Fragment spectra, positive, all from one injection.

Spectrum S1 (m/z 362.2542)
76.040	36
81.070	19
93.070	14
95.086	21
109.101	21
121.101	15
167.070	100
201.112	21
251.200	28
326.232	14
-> Likely formula C18H35NO6 ([M+H]+, ion C18H36NO6+). Confidence 0.78. RT 3.4 min.
Ranked candidates for C18H35NO6 [M+H]+: O=C(O)CNC(=O)CCCCCCCC(O)C(O)CCCCCCO (in silico) (0.19); not listed (0.81)
Peak assignments: 76.040 C2H6NO2+; 81.070 C6H9+; 93.070 C7H9+; 95.086 C7H11+; 109.101 C8H13+; 121.101 C9H13+; 167.070 C9H11O3+; 201.112 C10H17O4+; 251.200 C16H27O2+; 326.232 C18H32NO4+

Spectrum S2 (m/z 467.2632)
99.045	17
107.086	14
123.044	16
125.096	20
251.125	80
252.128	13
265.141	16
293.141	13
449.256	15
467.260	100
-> Small ions: 107.086 C8H11+, 99.045 C5H7O2+. RT 3.6 min.

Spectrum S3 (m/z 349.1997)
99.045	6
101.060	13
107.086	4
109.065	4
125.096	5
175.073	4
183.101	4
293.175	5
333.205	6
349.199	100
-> Small ions: 109.065 C7H9O+, 107.086 C8H11+, 101.060 C5H9O2+, 99.045 C5H7O2+. RT 3.6 min.

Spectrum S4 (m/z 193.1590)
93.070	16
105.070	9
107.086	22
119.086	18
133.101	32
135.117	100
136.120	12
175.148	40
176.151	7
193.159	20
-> Likely formula C13H20O ([M+H]+, ion C13H21O+). Confidence 0.80. RT 3.5 min.
Ranked candidates for C13H20O [M+H]+: Ionone, CC(=O)C=CC1C(C)=CCCC1(C)C (0.10); 1-(3-methyl-6-prop-1-en-2-ylcyclohex-2-en-1-yl)propan-2-one, C=C(C)C1CCC(C)=CC1CC(C)=O (0.05); pseudoionone, CC(=O)C=CC=C(C)CCC=C(C)C (0.04); not listed (0.81)
Peak assignments: 93.070 C7H9+; 105.070 C8H9+; 107.086 C8H11+; 119.086 C9H11+; 133.101 C10H13+; 135.117 C10H15+; 175.148 C13H19+; 193.159 precursor

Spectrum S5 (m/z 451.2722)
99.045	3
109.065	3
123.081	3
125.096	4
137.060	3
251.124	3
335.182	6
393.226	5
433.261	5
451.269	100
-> Mass differences fit H2O to 433.261. Small ions: 109.065 C7H9O+, 99.045 C5H7O2+. RT 3.4 min.

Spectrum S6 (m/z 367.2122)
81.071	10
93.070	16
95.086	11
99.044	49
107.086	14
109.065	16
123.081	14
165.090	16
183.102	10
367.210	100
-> Best ion formula, uncertain: C20H31O6+. Confidence 0.67. RT 3.4 min.
Peak assignments: 81.071 C6H9+; 93.070 C7H9+; 95.086 C7H11+; 99.044 C5H7O2+; 107.086 C8H11+; 109.065 C7H9O+; 165.090 C10H13O2+; 183.102 C10H15O3+; 367.210 precursor

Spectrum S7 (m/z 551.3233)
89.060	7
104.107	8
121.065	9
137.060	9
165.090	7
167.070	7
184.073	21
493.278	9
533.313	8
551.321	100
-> Mass differences fit H2O to 533.313. Small ions: 121.065 C8H9O+, 104.107 C5H14NO+, 89.060 C4H9O2+. Possible markers: 104.107 (choline), 89.060 (polyethylene glycol unit). RT 3.6 min.

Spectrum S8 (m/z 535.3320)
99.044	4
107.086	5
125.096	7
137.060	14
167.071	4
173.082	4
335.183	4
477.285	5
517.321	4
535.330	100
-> Mass differences fit H2O to 517.321. Small ions: 173.082 C9H9N4+, 167.071 C9H11O3+, 107.086 C8H11+, 99.044 C5H7O2+. RT 3.7 min.

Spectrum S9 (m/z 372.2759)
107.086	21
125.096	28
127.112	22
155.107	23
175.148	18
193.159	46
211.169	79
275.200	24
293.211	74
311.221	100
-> Likely formula C20H34O5 ([M+NH4]+, ion C20H38NO5+). A better scan would help confirm this. Confidence 0.72. RT 3.4 min.
Peak assignments: 107.086 C8H11+; 127.112 C8H15O+; 155.107 C9H15O2+; 175.148 C13H19+; 193.159 C13H21O+; 211.169 C13H23O2+; 275.200 C18H27O2+; 293.211 C18H29O3+; 311.221 C18H31O4+

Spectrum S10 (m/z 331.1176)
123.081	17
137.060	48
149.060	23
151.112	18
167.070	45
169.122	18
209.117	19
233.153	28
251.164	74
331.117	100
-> Likely formula C18H18O6 ([M+H]+, ion C18H19O6+). A better scan would help confirm this. Confidence 0.73. RT 3.5 min.
Peak assignments: 137.060 C8H9O2+; 149.060 C9H9O2+; 151.112 C10H15O+; 167.070 C9H11O3+; 331.117 precursor

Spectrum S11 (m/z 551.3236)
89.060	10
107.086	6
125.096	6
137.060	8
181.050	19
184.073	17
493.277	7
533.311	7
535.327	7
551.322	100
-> Small ions: 107.086 C8H11+, 89.060 C4H9O2+. Possible markers: 89.060 (polyethylene glycol unit). RT 3.5 min.

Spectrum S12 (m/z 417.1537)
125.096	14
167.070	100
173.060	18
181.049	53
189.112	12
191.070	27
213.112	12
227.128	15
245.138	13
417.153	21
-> Best ion formula, uncertain: C22H25O8+. A better scan would help confirm this. Confidence 0.79. RT 3.7 min.
Peak assignments: 167.070 C9H11O3+; 173.060 C11H9O2+; 181.049 C9H9O4+; 189.112 C9H17O4+; 191.070 C11H11O3+; 213.112 C11H17O4+; 227.128 C12H19O4+; 417.153 precursor

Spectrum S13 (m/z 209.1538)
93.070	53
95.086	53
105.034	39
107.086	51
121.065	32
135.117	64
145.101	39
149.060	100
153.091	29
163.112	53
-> The ion is C13H21O2+. Confidence 1.00. RT 3.4 min.
Peak assignments: 93.070 C7H9+; 95.086 C7H11+; 105.034 C7H5O+; 107.086 C8H11+; 121.065 C8H9O+; 135.117 C10H15+; 145.101 C11H13+; 153.091 C9H13O2+; 163.112 C11H15O+

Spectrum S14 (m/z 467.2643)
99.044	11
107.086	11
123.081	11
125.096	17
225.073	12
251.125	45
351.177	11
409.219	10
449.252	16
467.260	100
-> Small ions: 107.086 C8H11+, 99.044 C5H7O2+. RT 3.5 min.

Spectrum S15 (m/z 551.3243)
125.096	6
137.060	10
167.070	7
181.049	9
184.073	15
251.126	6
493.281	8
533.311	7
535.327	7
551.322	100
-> No confident match or formula. RT 3.4 min.

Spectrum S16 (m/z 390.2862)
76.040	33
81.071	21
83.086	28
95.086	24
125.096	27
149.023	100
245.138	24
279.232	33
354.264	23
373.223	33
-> Likely formula C20H39NO6 ([M+H]+, ion C20H40NO6+). A better scan would help confirm this. Confidence 0.84. RT 3.6 min.
Ranked candidates for C20H39NO6 [M+H]+: O=C(O)CNC(=O)CCCCCCCC(O)C(O)CCCCCCCCO (in silico) (0.10); not listed (0.90)
Peak assignments: 76.040 C2H6NO2+; 81.071 C6H9+; 83.086 C6H11+; 95.086 C7H11+; 149.023 C8H5O3+; 245.138 C12H21O5+; 279.232 C18H31O2+; 354.264 C20H36NO4+

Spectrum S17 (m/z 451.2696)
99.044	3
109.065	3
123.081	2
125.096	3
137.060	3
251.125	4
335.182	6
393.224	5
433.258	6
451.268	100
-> Small ions: 109.065 C7H9O+, 99.044 C5H7O2+. RT 3.5 min.

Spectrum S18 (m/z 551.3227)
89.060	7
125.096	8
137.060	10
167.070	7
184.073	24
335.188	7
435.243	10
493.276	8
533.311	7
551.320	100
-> Mass differences fit H2O to 533.311. Small ions: 89.060 C4H9O2+. Possible markers: 89.060 (polyethylene glycol unit). RT 3.7 min.

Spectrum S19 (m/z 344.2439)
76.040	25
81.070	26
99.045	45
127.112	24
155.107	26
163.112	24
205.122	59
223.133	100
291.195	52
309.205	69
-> The ion is C18H34NO5+. Confidence 0.96. RT 3.7 min.
Peak assignments: 81.070 C6H9+; 99.045 C5H7O2+; 127.112 C8H15O+; 155.107 C9H15O2+; 163.112 C11H15O+; 291.195 C18H27O3+; 309.205 C18H29O4+

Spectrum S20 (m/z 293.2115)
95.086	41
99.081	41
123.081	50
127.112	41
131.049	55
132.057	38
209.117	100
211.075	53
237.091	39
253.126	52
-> Likely formula C18H28O3 ([M+H]+, ion C18H29O3+). Confidence 0.71. RT 3.6 min.
Peak assignments: 95.086 C7H11+; 99.081 C6H11O+; 127.112 C8H15O+; 131.049 C9H7O+; 132.057 C9H8O+•; 209.117 C12H17O3+

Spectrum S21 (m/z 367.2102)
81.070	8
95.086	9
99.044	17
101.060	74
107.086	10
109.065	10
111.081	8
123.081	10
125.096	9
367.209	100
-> Small ions: 111.081 C7H11O+, 109.065 C7H9O+, 107.086 C8H11+, 101.060 C5H9O2+, 99.044 C5H7O2+, 95.086 C7H11+, 81.070 C6H9+. RT 3.7 min.

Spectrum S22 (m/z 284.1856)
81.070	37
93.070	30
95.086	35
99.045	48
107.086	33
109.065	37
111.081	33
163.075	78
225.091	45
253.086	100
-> Likely formula C15H22O4 ([M+NH4]+, ion C15H26NO4+). Confidence 0.89. RT 3.7 min.
Peak assignments: 81.070 C6H9+; 93.070 C7H9+; 95.086 C7H11+; 99.045 C5H7O2+; 107.086 C8H11+; 109.065 C7H9O+; 111.081 C7H11O+

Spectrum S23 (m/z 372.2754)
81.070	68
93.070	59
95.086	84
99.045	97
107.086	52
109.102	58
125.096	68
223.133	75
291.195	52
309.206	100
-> Best ion formula, uncertain: C20H38NO5+. A better scan would help confirm this. Confidence 0.60. RT 3.7 min.
Peak assignments: 81.070 C6H9+; 93.070 C7H9+; 95.086 C7H11+; 99.045 C5H7O2+; 107.086 C8H11+; 109.102 C8H13+; 291.195 C18H27O3+; 309.206 C18H29O4+

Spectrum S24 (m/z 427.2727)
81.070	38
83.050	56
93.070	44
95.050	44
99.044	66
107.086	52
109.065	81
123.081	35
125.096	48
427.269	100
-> Small ions: 109.065 C7H9O+, 107.086 C8H11+, 99.044 C5H7O2+, 95.050 C6H7O+, 93.070 C7H9+, 83.050 C5H7O+, 81.070 C6H9+. RT 3.6 min.

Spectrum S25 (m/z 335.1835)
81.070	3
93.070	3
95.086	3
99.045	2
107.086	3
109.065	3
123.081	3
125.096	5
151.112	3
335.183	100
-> Likely formula C17H28O5 ([M+Na]+, ion C17H28NaO5+). This ion alone may not settle the call. Confidence 0.78. RT 3.5 min.
Peak assignments: 81.070 C6H9+; 93.070 C7H9+; 95.086 C7H11+; 99.045 C5H7O2+; 107.086 C8H11+; 109.065 C7H9O+; 151.112 C10H15O+; 335.183 precursor

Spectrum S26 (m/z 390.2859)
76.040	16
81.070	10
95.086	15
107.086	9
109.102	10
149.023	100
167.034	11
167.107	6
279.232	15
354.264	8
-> Best ion formula, uncertain: C20H40NO6+. This ion alone may not settle the call. Confidence 0.55. RT 3.8 min.
Peak assignments: 76.040 C2H6NO2+; 81.070 C6H9+; 95.086 C7H11+; 107.086 C8H11+; 109.102 C8H13+; 149.023 C8H5O3+; 167.034 C8H7O4+; 167.107 C10H15O2+; 279.232 C18H31O2+; 354.264 C20H36NO4+

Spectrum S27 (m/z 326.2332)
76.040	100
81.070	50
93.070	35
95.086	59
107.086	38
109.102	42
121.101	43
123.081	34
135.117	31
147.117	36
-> Best ion formula, uncertain: C18H32NO4+. A better scan would help confirm this. Confidence 0.74. RT 3.4 min.
Peak assignments: 76.040 C2H6NO2+; 81.070 C6H9+; 93.070 C7H9+; 95.086 C7H11+; 107.086 C8H11+; 109.102 C8H13+; 121.101 C9H13+; 135.117 C10H15+; 147.117 C11H15+

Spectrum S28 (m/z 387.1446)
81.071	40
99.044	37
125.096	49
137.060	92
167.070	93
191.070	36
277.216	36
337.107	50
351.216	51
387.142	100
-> Small ions: 99.044 C5H7O2+, 81.071 C6H9+. RT 3.6 min.

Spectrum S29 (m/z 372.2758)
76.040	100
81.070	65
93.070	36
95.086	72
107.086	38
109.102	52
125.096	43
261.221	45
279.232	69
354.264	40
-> Best ion formula, uncertain: C20H38NO5+. Confidence 0.72. RT 3.5 min.
Peak assignments: 76.040 C2H6NO2+; 81.070 C6H9+; 93.070 C7H9+; 95.086 C7H11+; 107.086 C8H11+; 109.102 C8H13+; 261.221 C18H29O+; 279.232 C18H31O2+; 354.264 C20H36NO4+

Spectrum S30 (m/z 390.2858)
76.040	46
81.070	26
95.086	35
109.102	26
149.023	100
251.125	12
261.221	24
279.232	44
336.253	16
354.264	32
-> Likely formula C20H39NO6 ([M+H]+, ion C20H40NO6+). A better scan would help confirm this. Confidence 0.87. RT 3.4 min.
Ranked candidates for C20H39NO6 [M+H]+: O=C(O)CNC(=O)CCCCCCCC(O)C(O)CCCCCCCCO (in silico) (0.10); not listed (0.90)
Peak assignments: 76.040 C2H6NO2+; 81.070 C6H9+; 95.086 C7H11+; 109.102 C8H13+; 149.023 C8H5O3+; 261.221 C18H29O+; 279.232 C18H31O2+; 336.253 C20H34NO3+; 354.264 C20H36NO4+

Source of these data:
Organism: Homo sapiens
MS platform: Q Exactive
Preparation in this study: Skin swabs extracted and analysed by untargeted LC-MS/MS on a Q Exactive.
Material: skin swab
Study: MS Person Group 2
